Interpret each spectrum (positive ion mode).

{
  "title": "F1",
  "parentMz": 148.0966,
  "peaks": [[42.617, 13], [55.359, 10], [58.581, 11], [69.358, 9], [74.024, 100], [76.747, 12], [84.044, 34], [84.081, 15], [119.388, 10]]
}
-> Mass differences fit CH2O2 + H2O to 84.081. The ion is C6H14NO3+. Likely class: Carboxylic acids and derivatives. tR 394 s. Collision energy 50.

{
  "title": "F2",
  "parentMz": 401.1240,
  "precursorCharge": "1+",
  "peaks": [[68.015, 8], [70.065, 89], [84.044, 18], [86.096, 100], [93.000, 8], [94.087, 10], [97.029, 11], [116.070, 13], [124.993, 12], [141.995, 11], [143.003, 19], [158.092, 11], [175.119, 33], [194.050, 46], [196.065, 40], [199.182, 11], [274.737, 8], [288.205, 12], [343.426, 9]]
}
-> By mass alone: 158.092 C6H12N3O2+, 116.070 C5H10NO2+, 97.029 C5H5O2+, 86.096 C5H12N+, 84.044 C4H6NO+, 70.065 C4H8N+. Often a marker: 86.096 (leucine or isoleucine immonium), 84.044 (glutamate or glutamine fragment), 70.065 (proline immonium); isomers are possible. The spectrum may be mixed. tR 403 s. Collision energy 50.

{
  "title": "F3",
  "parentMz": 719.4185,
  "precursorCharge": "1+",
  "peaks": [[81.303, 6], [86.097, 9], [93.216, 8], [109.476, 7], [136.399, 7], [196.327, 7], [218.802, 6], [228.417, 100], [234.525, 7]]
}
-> The ion is C32H59N6O12+. This ion alone may not settle the call. Some main peaks are unassigned, so the spectrum may be mixed. tR 418 s. Collision energy 50.

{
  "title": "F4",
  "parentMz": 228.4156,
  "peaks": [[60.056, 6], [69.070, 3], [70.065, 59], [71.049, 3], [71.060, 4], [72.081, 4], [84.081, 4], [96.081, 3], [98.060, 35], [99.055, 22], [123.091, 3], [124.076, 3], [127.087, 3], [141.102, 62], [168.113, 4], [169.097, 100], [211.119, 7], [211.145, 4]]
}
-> Not annotated. The spectrum may be mixed. tR 410 s. Collision energy 50.

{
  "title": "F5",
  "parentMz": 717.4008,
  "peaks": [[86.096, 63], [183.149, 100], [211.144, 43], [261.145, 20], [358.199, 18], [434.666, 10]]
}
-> By mass alone: 86.096 C5H12N+. Often a marker: 86.096 (leucine or isoleucine immonium); isomers are possible. Candidate ion formulas, none certain: C31H61N2O16+ 0.19. tR 414 s. Collision energy 50.

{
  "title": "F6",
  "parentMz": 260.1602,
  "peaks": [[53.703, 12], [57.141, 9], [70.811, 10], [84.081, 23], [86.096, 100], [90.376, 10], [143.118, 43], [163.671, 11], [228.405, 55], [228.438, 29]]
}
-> Fragments: 143.118 C7H15N2O+, 86.096 C5H12N+. The ion is C11H22N3O4+. tR 400 s. Collision energy 50.
Ranked candidates for C11H21N3O4 [M+H]+: Gly-Ile-Ala, CCC(C)C(NC(=O)CN)C(=O)NC(C)C(=O)O, p=21% | Gly-Leu-Ala, CC(C)CC(NC(=O)CN)C(=O)NC(C)C(=O)O, p=8% | Ile-Gly-Ala, CCC(C)C(N)C(=O)NCC(=O)NC(C)C(=O)O, p=3% | none of these, p=68%

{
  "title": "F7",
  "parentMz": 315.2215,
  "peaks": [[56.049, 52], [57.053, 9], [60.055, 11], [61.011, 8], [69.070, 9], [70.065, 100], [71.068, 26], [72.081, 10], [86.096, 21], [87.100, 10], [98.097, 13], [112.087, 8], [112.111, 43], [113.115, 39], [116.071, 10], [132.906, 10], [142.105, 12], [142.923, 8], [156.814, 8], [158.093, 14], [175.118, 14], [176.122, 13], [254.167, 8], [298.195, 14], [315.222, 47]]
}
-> Mass differences fit NH3 to 298.195. Likely formula C14H27N5O3 ([M+H]+, ion C14H28N5O3+). Likely class: Carboxylic acids and derivatives. What was isolated is the M+1 isotope of that ion. tR 392 s. Collision energy 50.

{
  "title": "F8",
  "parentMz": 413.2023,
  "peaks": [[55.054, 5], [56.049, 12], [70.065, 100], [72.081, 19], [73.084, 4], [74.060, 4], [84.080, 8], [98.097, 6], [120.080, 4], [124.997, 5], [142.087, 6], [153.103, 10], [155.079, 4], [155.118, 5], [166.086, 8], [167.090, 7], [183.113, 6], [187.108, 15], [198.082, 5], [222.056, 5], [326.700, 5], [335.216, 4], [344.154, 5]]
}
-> By mass alone: 166.086 C9H12NO2+, 84.080 C5H10N+, 72.081 C4H10N+, 70.065 C4H8N+, 56.049 C3H6N+, 55.054 C4H7+. Often a marker: 70.065 (proline immonium); isomers are possible. tR 412 s. Collision energy 50.

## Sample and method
Sample origin: Escherichia coli
Acquired on: Thermo Orbitrap Exploris 240
Sample: time: 2 h; strain: clinical isolate; dose: 4x MIC; material: culture supernatant
Title: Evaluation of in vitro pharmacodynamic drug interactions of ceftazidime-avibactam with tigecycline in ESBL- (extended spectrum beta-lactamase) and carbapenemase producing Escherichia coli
